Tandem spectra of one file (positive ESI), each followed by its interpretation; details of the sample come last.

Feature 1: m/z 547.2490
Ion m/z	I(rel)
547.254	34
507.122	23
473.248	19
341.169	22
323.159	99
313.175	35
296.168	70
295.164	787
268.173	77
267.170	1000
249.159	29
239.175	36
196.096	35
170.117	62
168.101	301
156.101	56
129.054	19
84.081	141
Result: Candidate ion formulas, none certain: C24H39N2O12+ (score 0.63, explains 86%); C25H43N2O7S2+ (score 0.33, explains 95%). Under C24H39N2O12+: fragment formulas: 323.159 C16H23N2O5+, 295.164 C15H23N2O4+, 267.170 C14H23N2O3+, 170.117 C9H16NO2+, 168.101 C9H14NO2+, 156.101 C8H14NO2+, 84.081 C5H10N+. tR 4.0 min.

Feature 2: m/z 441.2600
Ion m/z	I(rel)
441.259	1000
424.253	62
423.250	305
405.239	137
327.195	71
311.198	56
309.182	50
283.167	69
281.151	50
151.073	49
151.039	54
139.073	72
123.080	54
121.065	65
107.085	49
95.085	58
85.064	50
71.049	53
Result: Neutral losses: H2O to 423.250, 2 H2O to 405.239. By mass alone: 123.080 C8H11O+, 121.065 C8H9O+, 107.085 C8H11+, 95.085 C7H11+, 85.064 C5H9O+, 71.049 C4H7O+. tR 4.1 min.

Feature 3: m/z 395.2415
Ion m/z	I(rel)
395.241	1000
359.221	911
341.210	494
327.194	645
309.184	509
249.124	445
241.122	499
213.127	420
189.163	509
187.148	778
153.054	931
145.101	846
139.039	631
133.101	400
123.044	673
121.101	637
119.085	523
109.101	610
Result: Ion C22H35O6+, likely [M+H]+ of C22H34O6; structure open. Estimated probability 0.86. tR 3.8 min.
Candidates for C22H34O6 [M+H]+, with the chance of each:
Guignardone W, COC1CC(O)C2=C(CC3C(C(C)=CCC(O)C(C)(C)O)CCC3(C)O2)C1=O: 0.35
not listed: 0.65
Fragment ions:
109.101 C8H13+
119.085 C9H11+
121.101 C9H13+
123.044 C7H7O2+
133.101 C10H13+
139.039 C7H7O3+
145.101 C11H13+
153.054 C8H9O3+
187.148 C14H19+
189.163 C14H21+
213.127 C15H17O+
309.184 C21H25O2+ (loss of CH10O4)
327.194 C21H27O3+ (loss of CH8O3)
341.210 C22H29O3+ (loss of 3 H2O)
359.221 C22H31O4+ (loss of 2 H2O)
395.241 C22H35O6+ precursor

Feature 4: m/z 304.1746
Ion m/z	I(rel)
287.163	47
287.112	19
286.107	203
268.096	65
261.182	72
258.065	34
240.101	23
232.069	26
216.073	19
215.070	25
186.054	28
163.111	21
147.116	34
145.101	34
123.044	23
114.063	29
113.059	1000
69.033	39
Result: Ion C14H26NO6+, likely [M+NH4]+ of C14H22O6; structure open. Estimated probability 0.79. tR 4.1 min.
Candidates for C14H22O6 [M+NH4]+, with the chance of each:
C=C(C)C(=O)OCCOCCOCCOC(=O)C(=C)C: 0.48
not listed: 0.52
Fragment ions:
113.059 C6H9O2+

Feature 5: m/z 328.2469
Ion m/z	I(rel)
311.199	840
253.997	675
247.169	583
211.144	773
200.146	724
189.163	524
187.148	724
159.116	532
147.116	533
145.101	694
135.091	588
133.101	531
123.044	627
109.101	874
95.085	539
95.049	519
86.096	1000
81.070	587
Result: Ion formula probably C18H34NO4+. Estimated probability 0.81. tR 4.1 min.
Fragment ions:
81.070 C6H9+
95.049 C6H7O+
95.085 C7H11+
109.101 C8H13+
123.044 C7H7O2+
133.101 C10H13+
145.101 C11H13+
147.116 C11H15+
159.116 C12H15+
247.169 C16H23O2+ (loss of C2H11NO2)

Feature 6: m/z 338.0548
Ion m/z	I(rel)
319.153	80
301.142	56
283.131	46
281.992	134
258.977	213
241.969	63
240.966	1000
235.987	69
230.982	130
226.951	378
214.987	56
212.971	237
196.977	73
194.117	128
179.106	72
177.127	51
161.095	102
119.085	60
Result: Reads as inorganic or metal-containing ion. Estimated probability 0.80. tR 4.1 min.

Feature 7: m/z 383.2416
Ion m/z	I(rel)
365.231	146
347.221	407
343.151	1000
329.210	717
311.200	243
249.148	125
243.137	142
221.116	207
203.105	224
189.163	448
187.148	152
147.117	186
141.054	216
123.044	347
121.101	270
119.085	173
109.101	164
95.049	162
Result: Ion C21H35O6+, likely [M+H]+ of C21H34O6; structure open. Estimated probability 0.99. tR 3.9 min.
Fragment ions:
95.049 C6H7O+
109.101 C8H13+
119.085 C9H11+
121.101 C9H13+
123.044 C7H7O2+
141.054 C7H9O3+
147.117 C11H15+
187.148 C14H19+
189.163 C14H21+
221.116 C13H17O3+
249.148 C15H21O3+
311.200 C21H27O2+ (loss of H8O4)
329.210 C21H29O3+ (loss of 3 H2O)
347.221 C21H31O4+ (loss of 2 H2O)
365.231 C21H33O5+ (loss of H2O)

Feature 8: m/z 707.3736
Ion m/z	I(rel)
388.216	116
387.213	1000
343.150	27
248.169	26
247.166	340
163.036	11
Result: Candidate ion formulas, none certain: C39H56NaO10+ (score 0.28, explains 93%). tR 3.9 min.

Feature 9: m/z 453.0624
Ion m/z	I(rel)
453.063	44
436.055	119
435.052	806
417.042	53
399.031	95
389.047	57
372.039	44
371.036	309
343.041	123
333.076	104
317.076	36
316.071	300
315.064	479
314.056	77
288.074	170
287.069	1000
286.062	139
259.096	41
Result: Ion C23H17O8S+, likely [M+H]+ of C23H16O8S; structure open. Estimated probability 0.78. tR 3.9 min.
Fragment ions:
286.062 C19H10O3+•
287.069 C19H11O3+
315.064 C20H11O4+
316.071 C20H12O4+•
333.076 C20H13O5+
343.041 C21H11O3S+
389.047 C22H13O5S+ (loss of CH2O2 + H2O)
417.042 C23H13O6S+ (loss of 2 H2O)
435.052 C23H15O7S+ (loss of H2O)
453.063 C23H17O8S+ precursor

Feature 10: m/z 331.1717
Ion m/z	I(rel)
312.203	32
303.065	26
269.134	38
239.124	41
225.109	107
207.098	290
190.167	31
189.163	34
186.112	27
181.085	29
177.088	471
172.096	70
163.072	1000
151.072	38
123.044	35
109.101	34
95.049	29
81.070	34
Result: Ion formula probably C12H23N6O5+. Estimated probability 0.78. tR 3.8 min.
Candidates, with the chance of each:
COCN(COC)c1nc(NC=O)nc(N(COC)COC)n1 as [M+H]+: 0.08
COCN(CO)c1nc(N(CO)COC)nc(N(CO)COC)n1 as [M+H-H2O]+: 0.06
COCN(CO)c1nc(N(CO)CO)nc(N(COC)COC)n1 as [M+H-H2O]+: 0.03
not listed: 0.83
Fragment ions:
163.072 C6H7N6+
172.096 C8H14NO3+
177.088 C7H9N6+
225.109 C8H13N6O2+
239.124 C9H15N6O2+ (loss of C3H8O3)

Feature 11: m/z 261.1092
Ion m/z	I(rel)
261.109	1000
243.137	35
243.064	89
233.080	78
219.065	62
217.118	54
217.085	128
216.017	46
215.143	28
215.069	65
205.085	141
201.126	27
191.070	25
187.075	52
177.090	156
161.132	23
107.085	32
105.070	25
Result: Ion C13H18NaO4+, likely [M+Na]+ of C13H18O4; structure open. Estimated probability 0.87. tR 4.0 min.
Fragment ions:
105.070 C8H9+
107.085 C8H11+
177.090 C11H13O2+ (loss of C2H5NaO2)
187.075 C12H11O2+ (loss of CH7NaO2)
191.070 C11H11O3+ (loss of C2H7NaO)
205.085 C12H13O3+ (loss of CH5NaO)
261.109 C13H18NaO4+ precursor

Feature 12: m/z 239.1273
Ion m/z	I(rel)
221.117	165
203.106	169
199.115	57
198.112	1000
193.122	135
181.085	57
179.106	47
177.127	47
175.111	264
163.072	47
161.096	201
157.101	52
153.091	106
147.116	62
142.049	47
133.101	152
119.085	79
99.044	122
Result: Ion C13H19O4+, likely [M+H]+ of C13H18O4; structure open. Estimated probability 0.95. tR 4.0 min.
Fragment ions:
99.044 C5H7O2+
119.085 C9H11+
133.101 C10H13+
147.116 C11H15+ (loss of C2H4O4)
153.091 C9H13O2+ (loss of C4H6O2)
157.101 C12H13+ (loss of CH6O4)
161.096 C11H13O+ (loss of C2H6O3)
175.111 C12H15O+ (loss of CH2O2 + H2O)
177.127 C12H17O+ (loss of CH2O3)
179.106 C11H15O2+ (loss of C2H4O2)
181.085 C10H13O3+ (loss of C3H6O)
193.122 C12H17O2+ (loss of CH2O2)
203.106 C13H15O2+ (loss of 2 H2O)
221.117 C13H17O3+ (loss of H2O)

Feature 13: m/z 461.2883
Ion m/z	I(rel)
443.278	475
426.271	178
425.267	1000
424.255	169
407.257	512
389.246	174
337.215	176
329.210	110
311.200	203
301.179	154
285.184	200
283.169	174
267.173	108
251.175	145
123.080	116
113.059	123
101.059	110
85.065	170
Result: Ion C27H41O6+, likely [M+H]+ of C27H40O6; structure open. Estimated probability 0.74. tR 4.1 min.
Fragment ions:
85.065 C5H9O+
101.059 C5H9O2+
113.059 C6H9O2+
123.080 C8H11O+
267.173 C19H23O+
283.169 C19H23O2+
285.184 C19H25O2+
301.179 C19H25O3+
311.200 C21H27O2+
329.210 C21H29O3+
389.246 C27H33O2+ (loss of H8O4)
407.257 C27H35O3+ (loss of 3 H2O)
425.267 C27H37O4+ (loss of 2 H2O)
443.278 C27H39O5+ (loss of H2O)

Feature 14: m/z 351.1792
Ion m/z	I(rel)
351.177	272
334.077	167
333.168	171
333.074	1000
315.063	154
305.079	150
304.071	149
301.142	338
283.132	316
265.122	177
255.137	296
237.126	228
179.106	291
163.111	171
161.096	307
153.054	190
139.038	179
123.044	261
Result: Ion C19H27O6+, likely [M+H]+ of C19H26O6; structure open. Estimated probability 0.83. tR 3.8 min.
Candidates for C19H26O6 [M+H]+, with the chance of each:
COC(=O)C(C)=CCCC(C)=CCC1(CC(=O)O)CC(=O)CCC1=O: 0.07
C=C(CCC(=O)O)C1CCC2(C)OC3=C(CC12)C(=O)C(OC)CC3O (in silico): 0.03
not listed: 0.90
Fragment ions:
123.044 C7H7O2+
139.038 C7H7O3+
153.054 C8H9O3+
161.096 C11H13O+
163.111 C11H15O+
179.106 C11H15O2+
237.126 C17H17O+
255.137 C17H19O2+ (loss of C2H8O4)
265.122 C18H17O2+ (loss of CH10O4)
283.132 C18H19O3+ (loss of CH8O3)
301.142 C18H21O4+ (loss of CH6O2)
333.168 C19H25O5+ (loss of H2O)
351.177 C19H27O6+ precursor

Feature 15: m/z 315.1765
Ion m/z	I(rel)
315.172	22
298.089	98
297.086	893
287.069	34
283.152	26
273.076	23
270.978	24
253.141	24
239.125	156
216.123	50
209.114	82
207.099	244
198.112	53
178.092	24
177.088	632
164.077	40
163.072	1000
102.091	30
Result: Ion formula probably C12H23N6O4+. Another ion of the same compound would help confirm this. tR 4.0 min.

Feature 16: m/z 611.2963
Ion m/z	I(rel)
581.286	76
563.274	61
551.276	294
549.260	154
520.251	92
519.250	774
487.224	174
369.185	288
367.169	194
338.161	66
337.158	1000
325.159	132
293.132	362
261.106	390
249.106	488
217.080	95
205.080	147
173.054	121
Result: Neutral losses: C2H4O2 to 551.276. tR 4.0 min.

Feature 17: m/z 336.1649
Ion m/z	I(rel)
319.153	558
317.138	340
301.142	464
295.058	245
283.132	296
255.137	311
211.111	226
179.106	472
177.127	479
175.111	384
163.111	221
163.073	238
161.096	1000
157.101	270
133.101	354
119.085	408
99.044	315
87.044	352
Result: Ion formula probably C14H26NO8+. This spectrum alone may not be enough to confirm it. Estimated probability 0.61. tR 3.8 min.
Fragment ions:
87.044 C4H7O2+
99.044 C5H7O2+
119.085 C9H11+
133.101 C10H13+
157.101 C12H13+
161.096 C11H13O+
163.111 C11H15O+
175.111 C12H15O+
177.127 C12H17O+
179.106 C11H15O2+

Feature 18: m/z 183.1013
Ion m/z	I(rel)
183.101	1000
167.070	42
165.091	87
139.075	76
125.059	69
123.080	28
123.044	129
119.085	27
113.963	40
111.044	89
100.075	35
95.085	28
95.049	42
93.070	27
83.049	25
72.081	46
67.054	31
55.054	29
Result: Ion C10H15O3+, likely [M+H]+ of C10H14O3; structure open. Estimated probability 0.87. tR 4.0 min.
Fragment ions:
55.054 C4H7+
67.054 C5H7+
83.049 C5H7O+
93.070 C7H9+ (loss of C3H6O3)
95.049 C6H7O+ (loss of C4H8O2)
95.085 C7H11+ (loss of C3H4O3)
111.044 C6H7O2+ (loss of C4H8O)
119.085 C9H11+ (loss of CH2O2 + H2O)
123.044 C7H7O2+ (loss of C3H8O)
123.080 C8H11O+ (loss of C2H4O2)
125.059 C7H9O2+ (loss of C3H6O)
139.075 C8H11O2+ (loss of C2H4O)
165.091 C10H13O2+ (loss of H2O)
167.070 C9H11O3+ (loss of CH4)
183.101 C10H15O3+ precursor

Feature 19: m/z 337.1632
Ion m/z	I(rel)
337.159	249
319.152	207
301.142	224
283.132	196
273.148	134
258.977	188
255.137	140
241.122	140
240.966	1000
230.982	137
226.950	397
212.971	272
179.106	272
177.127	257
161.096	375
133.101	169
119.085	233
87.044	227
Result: Ion C18H25O6+, likely [M+H]+ of C18H24O6; structure open. Estimated probability 0.79. tR 4.0 min.
Fragment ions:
87.044 C4H7O2+
119.085 C9H11+
133.101 C10H13+
161.096 C11H13O+
177.127 C12H17O+
179.106 C11H15O2+
241.122 C16H17O2+ (loss of C2H8O4)
255.137 C17H19O2+ (loss of CH6O4)
273.148 C17H21O3+ (loss of CH2O2 + H2O)
283.132 C18H19O3+ (loss of 3 H2O)
301.142 C18H21O4+ (loss of 2 H2O)
319.152 C18H23O5+ (loss of H2O)

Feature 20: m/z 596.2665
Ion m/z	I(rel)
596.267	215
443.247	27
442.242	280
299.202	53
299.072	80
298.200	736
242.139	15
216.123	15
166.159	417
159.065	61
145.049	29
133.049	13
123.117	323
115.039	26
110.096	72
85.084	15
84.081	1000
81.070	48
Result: Ion formula probably C27H43NNaO12+. Another ion of the same compound would help confirm this. Estimated probability 0.76. tR 4.0 min.
Fragment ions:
81.070 C6H9+
84.081 C5H10N+
110.096 C7H12N+
123.117 C9H15+
159.065 C7H11O4+
166.159 C11H20N+
298.200 C16H28NO4+
299.072 C11H16NaO8+
596.267 C27H43NNaO12+ precursor

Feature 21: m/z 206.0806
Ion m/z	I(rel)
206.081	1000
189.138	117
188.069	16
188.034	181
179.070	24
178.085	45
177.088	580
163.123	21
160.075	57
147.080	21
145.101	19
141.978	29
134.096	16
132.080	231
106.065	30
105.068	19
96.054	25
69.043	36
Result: Ion formula probably C11H12NO3+. tR 3.8 min.

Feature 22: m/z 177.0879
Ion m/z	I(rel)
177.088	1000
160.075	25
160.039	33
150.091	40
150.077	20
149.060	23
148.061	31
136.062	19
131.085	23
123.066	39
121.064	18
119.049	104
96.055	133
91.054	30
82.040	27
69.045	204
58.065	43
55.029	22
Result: Ion formula probably C7H9N6+. Estimated probability 0.81. tR 3.8 min.
Fragment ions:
55.029 C2H3N2+
69.045 C3H5N2+
82.040 C3H4N3+ (loss of C4H5N3)
96.055 C4H6N3+ (loss of C3H3N3)
123.066 C5H7N4+ (loss of C2H2N2)
136.062 C5H6N5+ (loss of C2H3N)
148.061 C6H6N5+ (loss of CH3N)
150.077 C6H8N5+ (loss of HCN)
177.088 C7H9N6+ precursor

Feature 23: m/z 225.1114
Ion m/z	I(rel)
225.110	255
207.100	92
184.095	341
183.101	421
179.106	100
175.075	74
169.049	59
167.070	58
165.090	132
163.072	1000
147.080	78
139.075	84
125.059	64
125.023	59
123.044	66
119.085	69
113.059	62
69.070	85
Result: Composition C12H17O4+; not identified further. Some main peaks are unassigned, so the spectrum may be mixed. tR 3.8 min.

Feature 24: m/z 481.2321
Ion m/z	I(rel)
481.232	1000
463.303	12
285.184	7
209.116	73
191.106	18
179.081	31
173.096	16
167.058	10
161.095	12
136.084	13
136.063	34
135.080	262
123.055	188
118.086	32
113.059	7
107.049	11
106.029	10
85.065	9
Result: Ion C27H33N2O6+, likely [M+H]+ of C27H32N2O6; structure open. Class: Benzene and substituted derivatives. Estimated probability 0.80. tR 3.8 min.
Fragment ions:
107.049 C7H7O+
118.086 C5H12NO2+
123.055 C6H7N2O+
135.080 C9H11O+
136.063 C7H8N2O+•
161.095 C11H13O+
173.096 C12H13O+
179.081 C9H11N2O2+
191.106 C12H15O2+
209.116 C12H17O3+
481.232 C27H33N2O6+ precursor

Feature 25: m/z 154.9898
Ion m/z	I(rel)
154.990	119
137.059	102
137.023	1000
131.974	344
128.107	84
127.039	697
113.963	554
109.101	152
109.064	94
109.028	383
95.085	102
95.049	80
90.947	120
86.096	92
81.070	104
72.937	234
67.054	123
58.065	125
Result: Probably not a sample metabolite as such: iron adduct ion, FeC4H7N2O+. Estimated probability 0.93. tR 4.1 min.

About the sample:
Species: Alternaria
Instrument: Q Exactive
Extract: ethyl acetate
Method: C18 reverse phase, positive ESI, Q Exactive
Material: fungal culture extract
Time: 3 weeks
Title: Chemical and Genetic Fungal Diversity
Keywords: LCMS, ALTERNARIA
MassIVE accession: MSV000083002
